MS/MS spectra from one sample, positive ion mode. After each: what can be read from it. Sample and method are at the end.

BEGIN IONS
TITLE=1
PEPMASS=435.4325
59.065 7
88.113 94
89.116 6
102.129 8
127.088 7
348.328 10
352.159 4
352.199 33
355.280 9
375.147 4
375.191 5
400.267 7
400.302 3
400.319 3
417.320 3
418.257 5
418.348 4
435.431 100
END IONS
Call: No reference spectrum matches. No formula scored well. Fragments with one fitting formula: 102.129 C6H16N+, 88.113 C5H14N+. tR 998 s.

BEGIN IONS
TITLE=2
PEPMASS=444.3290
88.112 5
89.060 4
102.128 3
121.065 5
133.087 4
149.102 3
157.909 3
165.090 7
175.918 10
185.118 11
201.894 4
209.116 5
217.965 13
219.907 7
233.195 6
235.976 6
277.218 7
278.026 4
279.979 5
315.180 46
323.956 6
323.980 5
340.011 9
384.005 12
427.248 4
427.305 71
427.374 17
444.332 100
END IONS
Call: Ion C24H46NO6+, likely [M+NH4]+ of C24H42O6; structure open. tR 1082 s.
Peak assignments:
444.332: C24H46NO6+ (precursor)
427.305: C24H43O6+
315.180: C16H27O6+
185.118: C10H17O3+
165.090: C10H13O2+
121.065: C8H9O+
Chance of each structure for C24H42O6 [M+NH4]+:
CC(C)(C)CC(C)(C)c1ccc(OCCOCCOCCOCCOCCO)cc1: 0.50
something else: 0.50

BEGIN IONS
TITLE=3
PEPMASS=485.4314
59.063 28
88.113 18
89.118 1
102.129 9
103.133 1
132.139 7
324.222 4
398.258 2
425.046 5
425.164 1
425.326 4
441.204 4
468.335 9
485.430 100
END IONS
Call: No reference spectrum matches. No formula scored well. Fragments with one fitting formula: 132.139 C7H18NO+, 102.129 C6H16N+, 88.113 C5H14N+. tR 789 s.

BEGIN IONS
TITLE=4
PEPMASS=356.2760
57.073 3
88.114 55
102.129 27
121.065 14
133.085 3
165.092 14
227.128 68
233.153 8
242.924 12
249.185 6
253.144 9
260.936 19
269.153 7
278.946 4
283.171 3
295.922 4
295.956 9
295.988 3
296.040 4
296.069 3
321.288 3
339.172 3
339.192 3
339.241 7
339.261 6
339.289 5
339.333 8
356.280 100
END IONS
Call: Best ion formula, uncertain: C20H38NO4+. tR 1038 s.
Peak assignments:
356.280: C20H38NO4+ (precursor)
227.128: C12H19O4+
165.092: C10H13O2+
121.065: C8H9O+
102.129: C6H16N+

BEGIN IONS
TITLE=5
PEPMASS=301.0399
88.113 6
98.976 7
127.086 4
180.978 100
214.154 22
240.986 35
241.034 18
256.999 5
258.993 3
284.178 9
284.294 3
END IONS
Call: Likely inorganic or metal-containing ion. tR 1114 s.

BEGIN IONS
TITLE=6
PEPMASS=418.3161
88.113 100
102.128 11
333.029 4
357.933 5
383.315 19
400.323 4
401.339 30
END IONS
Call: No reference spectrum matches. Tentative formulas, best first: C22H44NO6+, score 0.19. Fragments with one fitting formula: 102.128 C6H16N+, 88.113 C5H14N+. tR 796 s.

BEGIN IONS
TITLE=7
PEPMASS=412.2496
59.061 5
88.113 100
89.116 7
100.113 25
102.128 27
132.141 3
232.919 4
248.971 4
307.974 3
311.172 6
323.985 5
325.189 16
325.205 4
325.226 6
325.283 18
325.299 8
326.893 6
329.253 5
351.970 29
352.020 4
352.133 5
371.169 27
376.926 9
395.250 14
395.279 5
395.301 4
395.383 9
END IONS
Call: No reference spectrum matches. No formula scored well. Fragments with one fitting formula: 102.128 C6H16N+, 88.113 C5H14N+, 59.061 C2H7N2+. tR 959 s.

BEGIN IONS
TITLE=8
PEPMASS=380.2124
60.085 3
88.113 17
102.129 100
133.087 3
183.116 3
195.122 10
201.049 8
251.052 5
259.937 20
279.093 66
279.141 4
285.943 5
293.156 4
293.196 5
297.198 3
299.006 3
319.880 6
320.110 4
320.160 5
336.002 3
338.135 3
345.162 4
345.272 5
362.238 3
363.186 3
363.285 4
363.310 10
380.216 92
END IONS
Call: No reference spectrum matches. No formula scored well. Fragments with one fitting formula: 102.129 C6H16N+, 88.113 C5H14N+. tR 842 s.

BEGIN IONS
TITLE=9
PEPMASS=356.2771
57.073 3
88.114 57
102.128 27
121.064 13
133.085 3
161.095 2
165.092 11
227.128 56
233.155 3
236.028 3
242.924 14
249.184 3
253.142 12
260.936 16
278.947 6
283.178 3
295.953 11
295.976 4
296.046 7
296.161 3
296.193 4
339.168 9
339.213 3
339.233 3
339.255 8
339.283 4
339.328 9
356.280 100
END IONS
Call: The ion is C20H38NO4+. tR 879 s.

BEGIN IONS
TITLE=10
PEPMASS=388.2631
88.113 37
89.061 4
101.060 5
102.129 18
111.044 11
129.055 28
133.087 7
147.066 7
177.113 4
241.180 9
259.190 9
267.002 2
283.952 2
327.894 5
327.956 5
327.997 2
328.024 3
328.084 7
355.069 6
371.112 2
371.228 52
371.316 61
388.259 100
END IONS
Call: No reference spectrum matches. No formula scored well. Fragments with one fitting formula: 102.129 C6H16N+, 88.113 C5H14N+. tR 817 s.

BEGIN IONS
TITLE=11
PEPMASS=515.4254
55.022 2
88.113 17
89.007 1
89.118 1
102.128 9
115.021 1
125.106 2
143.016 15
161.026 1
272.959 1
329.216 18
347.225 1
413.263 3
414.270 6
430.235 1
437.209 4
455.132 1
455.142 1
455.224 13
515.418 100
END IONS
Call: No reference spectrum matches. No formula scored well. Fragments with one fitting formula: 102.128 C6H16N+, 88.113 C5H14N+. tR 763 s.

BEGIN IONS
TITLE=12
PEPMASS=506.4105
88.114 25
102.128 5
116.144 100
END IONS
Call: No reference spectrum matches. Tentative formulas, best first: C31H57NO2P+, score 0.11. Fragments with one fitting formula: 116.144 C7H18N+, 102.128 C6H16N+. tR 684 s.

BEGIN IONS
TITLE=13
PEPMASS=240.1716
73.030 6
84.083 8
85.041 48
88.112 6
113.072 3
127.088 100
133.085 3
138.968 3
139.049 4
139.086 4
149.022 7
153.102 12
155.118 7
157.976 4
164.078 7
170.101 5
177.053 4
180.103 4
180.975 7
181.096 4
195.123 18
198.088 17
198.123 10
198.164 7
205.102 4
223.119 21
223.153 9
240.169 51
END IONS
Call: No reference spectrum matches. No formula scored well. Fragments with one fitting formula: 127.088 C6H11N2O+, 88.112 C5H14N+, 85.041 C3H5N2O+. tR 1077 s.

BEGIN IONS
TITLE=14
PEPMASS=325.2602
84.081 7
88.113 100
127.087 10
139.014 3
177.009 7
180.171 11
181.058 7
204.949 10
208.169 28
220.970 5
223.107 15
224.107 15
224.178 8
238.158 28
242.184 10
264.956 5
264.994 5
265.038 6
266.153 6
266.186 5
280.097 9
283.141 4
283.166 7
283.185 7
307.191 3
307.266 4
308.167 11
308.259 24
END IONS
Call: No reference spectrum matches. No formula scored well. Fragments with one fitting formula: 88.113 C5H14N+, 84.081 C5H10N+. tR 1134 s.

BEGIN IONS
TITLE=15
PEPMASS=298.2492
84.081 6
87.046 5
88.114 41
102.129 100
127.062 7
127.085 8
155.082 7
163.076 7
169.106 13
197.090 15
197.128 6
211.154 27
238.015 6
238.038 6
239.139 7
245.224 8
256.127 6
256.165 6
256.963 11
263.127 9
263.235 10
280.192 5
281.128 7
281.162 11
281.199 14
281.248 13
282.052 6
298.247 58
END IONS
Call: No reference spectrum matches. No formula scored well. Fragments with one fitting formula: 102.129 C6H16N+, 84.081 C5H10N+. tR 1002 s.

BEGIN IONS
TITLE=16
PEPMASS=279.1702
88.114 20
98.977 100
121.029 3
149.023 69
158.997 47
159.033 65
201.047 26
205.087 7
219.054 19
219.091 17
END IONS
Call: Best ion formula, uncertain: C15H23N2O3+. This spectrum alone may not be enough to confirm it. Some main peaks are unassigned, so the spectrum may be mixed. tR 738 s.

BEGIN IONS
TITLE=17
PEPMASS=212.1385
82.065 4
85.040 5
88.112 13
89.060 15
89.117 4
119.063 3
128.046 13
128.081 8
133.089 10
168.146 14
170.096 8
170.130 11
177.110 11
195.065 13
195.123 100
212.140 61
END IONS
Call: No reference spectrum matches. No formula scored well. Fragments with one fitting formula: 89.060 C4H9O2+, 88.112 C5H14N+, 85.040 C3H5N2O+. tR 1078 s.

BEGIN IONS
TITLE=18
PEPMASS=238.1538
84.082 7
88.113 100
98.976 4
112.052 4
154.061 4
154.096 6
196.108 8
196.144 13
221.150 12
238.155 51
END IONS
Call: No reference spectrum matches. Tentative formulas, best first: C12H20N3O2+, score 0.25. Losses from the precursor: C2H2O to 196.144. Fragments with one fitting formula: 88.113 C5H14N+, 84.082 C5H10N+. tR 826 s.

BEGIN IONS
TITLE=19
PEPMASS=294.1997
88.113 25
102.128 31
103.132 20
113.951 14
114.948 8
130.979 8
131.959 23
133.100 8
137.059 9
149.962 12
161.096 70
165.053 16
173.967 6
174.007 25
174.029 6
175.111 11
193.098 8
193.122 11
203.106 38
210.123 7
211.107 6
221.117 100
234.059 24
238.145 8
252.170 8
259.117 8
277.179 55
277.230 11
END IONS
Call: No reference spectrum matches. No formula scored well. Fragments with one fitting formula: 102.128 C6H16N+, 88.113 C5H14N+. tR 910 s.

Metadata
Run type: pooled QC
Dataset: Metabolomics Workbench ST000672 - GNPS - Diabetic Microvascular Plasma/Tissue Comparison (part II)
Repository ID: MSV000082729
